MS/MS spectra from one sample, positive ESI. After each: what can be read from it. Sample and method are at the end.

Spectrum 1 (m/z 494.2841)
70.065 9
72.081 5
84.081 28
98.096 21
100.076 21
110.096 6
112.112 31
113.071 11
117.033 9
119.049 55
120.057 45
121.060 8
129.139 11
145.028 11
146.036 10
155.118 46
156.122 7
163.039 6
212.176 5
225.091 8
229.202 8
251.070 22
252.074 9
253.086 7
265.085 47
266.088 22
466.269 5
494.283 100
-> Best ion formula, uncertain: C28H37N4O4+. The selected precursor is its M+1 isotope peak. Eluted at 3.8 min.

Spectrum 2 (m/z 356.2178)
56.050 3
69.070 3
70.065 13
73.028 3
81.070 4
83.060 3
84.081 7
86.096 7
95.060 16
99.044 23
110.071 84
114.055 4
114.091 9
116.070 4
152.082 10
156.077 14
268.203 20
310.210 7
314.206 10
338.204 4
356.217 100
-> Likely N(alpha)-acetyl-N(tele)-(1,4-dihydroxynonan-3-yl)-histidine, CCCCCC(O)C(CCO)n1cnc(CC(NC(C)=O)C(=O)O)c1 (C17H29N3O5, [M+H]+). Class: Carboxylic acids and derivatives. Eluted at 3.8 min.
Peak formulas, by exact mass: 356.217: C17H30N3O5+ precursor; 314.206: C15H28N3O4+ loss of C2H2O; 268.203: C14H26N3O2+ loss of C3H4O3; 156.077: C6H10N3O2+; 152.082: C7H10N3O+; 116.070: C5H10NO2+; 114.091: C6H12NO+; 114.055: C5H8NO2+; 110.071: C5H8N3+ histidine immonium; 99.044: C5H7O2+; 95.060: C5H7N2+; 86.096: C5H12N+; 84.081: C5H10N+; 81.070: C6H9+; 70.065: C4H8N+
Possible structures for C17H29N3O5 [M+H]+ (probability): N(alpha)-acetyl-N(tele)-(1,4-dihydroxynonan-3-yl)-histidine, CCCCCC(O)C(CCO)n1cnc(CC(NC(C)=O)C(=O)O)c1: 77%; not listed: 23%

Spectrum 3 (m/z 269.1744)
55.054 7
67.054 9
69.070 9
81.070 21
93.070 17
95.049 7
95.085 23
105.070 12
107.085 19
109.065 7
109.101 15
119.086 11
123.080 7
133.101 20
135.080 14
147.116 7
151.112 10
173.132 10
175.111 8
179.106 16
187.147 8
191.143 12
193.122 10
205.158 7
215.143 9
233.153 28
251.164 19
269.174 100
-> Losses from the precursor: H2O to 251.164, 2 H2O to 233.153, 3 H2O to 215.143, CH2O2 + H2O to 205.158. Fragments with one fitting formula: 151.112 C10H15O+, 147.116 C11H15+, 135.080 C9H11O+, 133.101 C10H13+, 123.080 C8H11O+, 119.086 C9H11+, 109.101 C8H13+, 109.065 C7H9O+, 107.085 C8H11+, 105.070 C8H9+, 95.085 C7H11+, 95.049 C6H7O+, 93.070 C7H9+, 81.070 C6H9+, 69.070 C5H9+, 67.054 C5H7+, 55.054 C4H7+. Eluted at 3.8 min.

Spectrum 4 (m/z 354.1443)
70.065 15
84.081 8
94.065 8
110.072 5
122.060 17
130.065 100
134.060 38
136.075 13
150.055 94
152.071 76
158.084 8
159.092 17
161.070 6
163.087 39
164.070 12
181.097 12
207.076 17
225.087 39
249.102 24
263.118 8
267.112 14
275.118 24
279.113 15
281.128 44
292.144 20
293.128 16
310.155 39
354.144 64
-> Likely formula C19H19N3O4 ([M+H]+, ion C19H20N3O4+). Eluted at 3.8 min.
Peak formulas, by exact mass: 354.144: C19H20N3O4+ precursor; 310.155: C18H20N3O2+ loss of CO2; 293.128: C18H17N2O2+ loss of CH3NO2; 292.144: C18H18N3O+ loss of CH2O3; 281.128: C17H17N2O2+ loss of C2H3NO2; 279.113: C17H15N2O2+ loss of C2H5NO2; 275.118: C18H15N2O+ loss of CH5NO3; 267.112: C16H15N2O2+ loss of C3H5NO2; 263.118: C17H15N2O+ loss of C2H5NO3; 249.102: C16H13N2O+; 225.087: C10H13N2O4+; 207.076: C10H11N2O3+; 181.097: C9H13N2O2+; 164.070: C9H10NO2+; 163.087: C9H11N2O+; 161.070: C9H9N2O+; 159.092: C10H11N2+; 152.071: C8H10NO2+; 150.055: C8H8NO2+; 136.075: C8H10NO+; 134.060: C8H8NO+; 130.065: C9H8N+; 122.060: C7H8NO+; 110.072: C5H8N3+; 94.065: C6H8N+; 84.081: C5H10N+; 70.065: C4H8N+
Possible structures for C19H19N3O4 [M+H]+ (probability): Cc1ncc(CO)c(C2NC(C(=O)O)Cc3c2[nH]c2ccccc32)c1O: 46%; Cc1ncc(CO)c(C=NC(Cc2c[nH]c3ccccc23)C(=O)O)c1O: 9%; O=C(O)C1=CC(=CC=NC(Cc2c[nH]c3ccccc23)C(=O)O)CCN1: 3%; not listed: 42%

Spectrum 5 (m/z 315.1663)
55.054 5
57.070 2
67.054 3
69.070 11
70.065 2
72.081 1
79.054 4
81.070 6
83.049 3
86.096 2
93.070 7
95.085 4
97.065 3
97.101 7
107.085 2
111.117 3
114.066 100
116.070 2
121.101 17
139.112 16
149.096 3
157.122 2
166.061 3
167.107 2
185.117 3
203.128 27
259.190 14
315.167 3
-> Best ion formula, uncertain: C13H23N4O5+. The call may need more than this one scan. Eluted at 3.8 min.
Peak formulas, by exact mass: 315.167: C13H23N4O5+ precursor; 203.128: C10H19O4+; 139.112: C9H15O+; 121.101: C9H13+; 114.066: C4H8N3O+; 97.101: C7H13+; 95.085: C7H11+; 93.070: C7H9+; 81.070: C6H9+; 69.070: C5H9+; 55.054: C4H7+

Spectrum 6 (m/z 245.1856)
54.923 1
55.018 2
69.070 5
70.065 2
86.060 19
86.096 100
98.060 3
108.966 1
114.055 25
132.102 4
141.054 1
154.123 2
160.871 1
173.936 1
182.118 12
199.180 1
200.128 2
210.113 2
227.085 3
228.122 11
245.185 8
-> Likely Leucylleucine, CC(C)CC(N)C(=O)NC(CC(C)C)C(=O)O or a close isomer (C12H24N2O3, [M+H]+). Class: Carboxylic acids and derivatives. Eluted at 3.8 min.
Peak formulas, by exact mass: 245.185: C12H25N2O3+ precursor; 182.118: C10H16NO2+ loss of C2H9NO; 114.055: C5H8NO2+; 86.096: C5H12N+; 86.060: C4H8NO+; 69.070: C5H9+
Possible structures for C12H24N2O3 [M+H]+ (probability): Leucylleucine, CC(C)CC(N)C(=O)NC(CC(C)C)C(=O)O: 11%; Isoleucylisoleucine, CCC(C)C(N)C(=O)NC(C(=O)O)C(C)CC: 5%; H-Leu-Ile-OH, CCC(C)C(NC(=O)C(N)CC(C)C)C(=O)O: 4%; not listed: 80%

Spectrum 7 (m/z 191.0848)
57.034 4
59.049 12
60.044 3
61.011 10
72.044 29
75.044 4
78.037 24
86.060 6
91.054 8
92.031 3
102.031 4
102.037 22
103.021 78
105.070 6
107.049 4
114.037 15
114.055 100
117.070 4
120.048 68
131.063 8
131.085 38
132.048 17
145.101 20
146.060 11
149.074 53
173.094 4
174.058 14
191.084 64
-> Likely formula C7H14N2O2S ([M+H]+, ion C7H15N2O2S+). Class: Carboxylic acids and derivatives. Eluted at 3.9 min.
Peak formulas, by exact mass: 191.084: C7H15N2O2S+ precursor; 174.058: C7H12NO2S+ loss of NH3; 149.074: C5H13N2OS+ loss of C2H2O; 132.048: C5H10NOS+ loss of C2H5NO; 131.063: C5H11N2S+ loss of C2H4O2; 120.048: C4H10NOS+ loss of C3H5NO; 114.055: C5H8NO2+ loss of C2H7NS; 114.037: C5H8NS+ loss of C2H7NO2; 103.021: C4H7OS+ loss of C3H8N2O; 102.037: C4H8NS+ loss of C3H7NO2; 91.054: C7H7+; 86.060: C4H8NO+; 78.037: C2H8NS+; 72.044: C3H6NO+; 61.011: C2H5S+; 59.049: C3H7O+
Possible structures for C7H14N2O2S [M+H]+ (probability): S-[2-(3-aminopropanoylamino)ethyl] ethanethioate, CC(=O)SCCNC(=O)CCN: 38%; CC(=O)NCCC(=O)SCCN (in silico): 4%; not listed: 58%

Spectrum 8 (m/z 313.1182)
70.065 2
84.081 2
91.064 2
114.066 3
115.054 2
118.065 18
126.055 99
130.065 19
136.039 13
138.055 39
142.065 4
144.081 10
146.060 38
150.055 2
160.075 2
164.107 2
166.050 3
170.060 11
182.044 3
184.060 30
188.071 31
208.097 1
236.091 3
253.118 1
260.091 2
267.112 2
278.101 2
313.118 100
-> [M+H]+ of C17H16N2O4; best candidate, uncertain: Calipyridone C, Cc1cc(O)cc(=O)n1C(Cc1c[nH]c2ccccc12)C(=O)O. Eluted at 3.9 min.
Peak formulas, by exact mass: 313.118: C17H17N2O4+ precursor; 188.071: C11H10NO2+; 184.060: C8H10NO4+; 170.060: C11H8NO+; 146.060: C9H8NO+; 144.081: C10H10N+; 138.055: C7H8NO2+; 136.039: C7H6NO2+; 130.065: C9H8N+; 126.055: C6H8NO2+; 118.065: C8H8N+
Possible structures for C17H16N2O4 [M+H]+ (probability): Calipyridone C, Cc1cc(O)cc(=O)n1C(Cc1c[nH]c2ccccc12)C(=O)O: 53%; not listed: 47%

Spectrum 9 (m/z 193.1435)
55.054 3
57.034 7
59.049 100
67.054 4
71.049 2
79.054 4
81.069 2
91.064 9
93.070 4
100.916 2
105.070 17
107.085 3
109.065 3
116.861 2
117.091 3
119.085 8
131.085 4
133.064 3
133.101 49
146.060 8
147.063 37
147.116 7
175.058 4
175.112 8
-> Best ion formula, uncertain: C9H21O4+. Eluted at 3.9 min.
Peak formulas, by exact mass: 105.070: C8H9+ loss of CH12O4; 79.054: C6H7+; 59.049: C3H7O+; 57.034: C3H5O+
Possible structures for C9H20O4 [M+H]+ (probability): 2-[2-(2-hydroxypropoxy)propoxy]propan-1-ol, CC(O)COC(C)COC(C)CO: 14%; 1-[2-(2-hydroxypropoxy)propoxy]propan-2-ol, CC(O)COCC(C)OCC(C)O: 4%; 3-[3-(3-hydroxypropoxy)propoxy]propan-1-ol, OCCCOCCCOCCCO: 3%; not listed: 79%

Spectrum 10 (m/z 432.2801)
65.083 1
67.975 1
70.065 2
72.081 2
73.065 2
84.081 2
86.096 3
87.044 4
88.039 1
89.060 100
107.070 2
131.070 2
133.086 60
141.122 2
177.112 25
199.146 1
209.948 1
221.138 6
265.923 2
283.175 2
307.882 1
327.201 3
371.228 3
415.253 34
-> Likely Nonaethylene glycol, OCCOCCOCCOCCOCCOCCOCCOCCOCCO (C18H38O10, [M+NH4]+). Class: Organooxygen compounds. Eluted at 4.0 min.
Peak formulas, by exact mass: 415.253: C18H39O10+ loss of NH3; 221.138: C10H21O5+ (*CCOCCOCCOCCOCCO); 177.112: C8H17O4+ (*CCOCCOCCOCCO); 133.086: C6H13O3+ (*CCOCCOCCO); 89.060: C4H9O2+ (*CCOCCO); 87.044: C4H7O2+
Possible structures for C18H38O10 [M+NH4]+ (probability): Nonaethylene glycol, OCCOCCOCCOCCOCCOCCOCCOCCOCCO: 88%; not listed: 12%

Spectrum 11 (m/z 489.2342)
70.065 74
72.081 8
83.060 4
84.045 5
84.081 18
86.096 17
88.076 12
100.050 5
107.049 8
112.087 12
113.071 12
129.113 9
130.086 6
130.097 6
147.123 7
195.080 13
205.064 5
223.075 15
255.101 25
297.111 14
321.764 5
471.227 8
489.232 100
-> Likely formula C24H32N4O7 ([M+H]+, ion C24H33N4O7+). A better scan would help confirm this. Eluted at 4.0 min.
Peak formulas, by exact mass: 489.232: C24H33N4O7+ precursor; 255.101: C16H15O3+; 223.075: C15H11O2+; 205.064: C15H9O+; 195.080: C14H11O+; 147.123: C5H15N4O+; 130.097: C5H12N3O+; 130.086: C6H12NO2+; 129.113: C5H13N4+; 113.071: C5H9N2O+; 112.087: C5H10N3+; 107.049: C7H7O+; 100.050: C3H6N3O+; 88.076: C4H10NO+; 86.096: C5H12N+; 84.081: C5H10N+; 84.045: C4H6NO+; 83.060: C4H7N2+; 72.081: C4H10N+; 70.065: C4H8N+

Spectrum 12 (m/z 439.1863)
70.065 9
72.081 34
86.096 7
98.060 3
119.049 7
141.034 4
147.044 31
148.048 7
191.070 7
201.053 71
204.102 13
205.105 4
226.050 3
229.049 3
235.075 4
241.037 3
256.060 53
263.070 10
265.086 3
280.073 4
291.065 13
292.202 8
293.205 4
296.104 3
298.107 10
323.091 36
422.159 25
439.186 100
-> Likely formula C24H26N2O6 ([M+H]+, ion C24H27N2O6+). A better scan would help confirm this. Eluted at 4.0 min.
Peak formulas, by exact mass: 439.186: C24H27N2O6+ precursor; 422.159: C24H24NO6+ loss of NH3; 323.091: C19H15O5+; 298.107: C17H16NO4+; 291.065: C18H11O4+; 265.086: C17H13O3+; 263.070: C17H11O3+; 256.060: C14H10NO4+; 235.075: C16H11O2+; 229.049: C13H9O4+; 226.050: C13H8NO3+; 204.102: C12H14NO2+; 191.070: C11H11O3+; 147.044: C9H7O2+; 119.049: C8H7O+; 98.060: C5H8NO+; 86.096: C5H12N+; 72.081: C4H10N+; 70.065: C4H8N+

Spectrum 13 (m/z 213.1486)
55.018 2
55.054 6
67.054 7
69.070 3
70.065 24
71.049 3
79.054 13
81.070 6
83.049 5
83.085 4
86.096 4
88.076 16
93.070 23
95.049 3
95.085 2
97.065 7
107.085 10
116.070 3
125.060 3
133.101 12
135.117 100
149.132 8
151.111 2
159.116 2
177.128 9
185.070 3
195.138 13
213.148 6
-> Losses from the precursor: H2O to 195.138. Fragments with one fitting formula: 149.132 C11H17+, 135.117 C10H15+, 107.085 C8H11+, 97.065 C6H9O+, 93.070 C7H9+, 81.070 C6H9+, 79.054 C6H7+, 67.054 C5H7+, 55.054 C4H7+. Eluted at 4.0 min.

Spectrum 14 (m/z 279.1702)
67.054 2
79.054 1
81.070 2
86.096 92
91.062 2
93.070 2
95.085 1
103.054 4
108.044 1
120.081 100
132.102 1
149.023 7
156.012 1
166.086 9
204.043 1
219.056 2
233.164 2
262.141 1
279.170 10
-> [M+H]+ of C15H22N2O3; a weak lead is H-Leu-Phe-OH, CC(C)CC(N)C(=O)NC(Cc1ccccc1)C(=O)O or something close to it. Class: Carboxylic acids and derivatives. Eluted at 4.0 min.
Peak formulas, by exact mass: 279.170: C15H23N2O3+ precursor; 166.086: C9H12NO2+; 149.023: C8H5O3+; 120.081: C8H10N+; 86.096: C5H12N+
Possible structures for C15H22N2O3 [M+H]+ (probability): H-Leu-Phe-OH, CC(C)CC(N)C(=O)NC(Cc1ccccc1)C(=O)O: 52%; H-Ile-Phe, CCC(C)C(N)C(=O)NC(Cc1ccccc1)C(=O)O: 6%; not listed: 42%

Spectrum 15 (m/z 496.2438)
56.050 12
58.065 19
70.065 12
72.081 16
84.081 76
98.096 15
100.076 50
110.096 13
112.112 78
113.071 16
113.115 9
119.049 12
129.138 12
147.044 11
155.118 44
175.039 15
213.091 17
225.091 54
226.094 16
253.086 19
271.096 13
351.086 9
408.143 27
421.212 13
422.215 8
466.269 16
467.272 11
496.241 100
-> Likely formula C27H33N3O6 ([M+H]+, ion C27H34N3O6+). Eluted at 4.0 min.
Peak formulas, by exact mass: 496.241: C27H34N3O6+ precursor; 421.212: C25H29N2O4+ loss of C2H5NO2; 408.143: C23H22NO6+ loss of C4H12N2; 351.086: C20H15O6+; 271.096: C16H15O4+; 253.086: C16H13O3+; 225.091: C15H13O2+; 213.091: C14H13O2+; 175.039: C10H7O3+; 155.118: C8H15N2O+; 147.044: C9H7O2+; 129.138: C7H17N2+; 119.049: C8H7O+; 113.071: C5H9N2O+; 112.112: C7H14N+; 110.096: C7H12N+; 100.076: C5H10NO+; 98.096: C6H12N+; 84.081: C5H10N+; 72.081: C4H10N+; 70.065: C4H8N+; 58.065: C3H8N+; 56.050: C3H6N+
Possible structures for C27H33N3O6 [M+H]+ (probability): COc1c2ccc(c1OC)Oc1cc(ccc1O)C=CC(=O)NCCCNCCCCNC(=O)C=C2: 7%; COc1cc2cc(OC)c1C=CC(=O)NCCCCNCCCNC(=O)C=Cc1ccc(O)c(c1)O2: 3%; not listed: 90%

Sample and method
Source: Mus musculus
Acquired on: Q Exactive
This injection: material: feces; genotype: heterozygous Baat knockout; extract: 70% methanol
Study: BAAT knockout mouse metabolome
Repository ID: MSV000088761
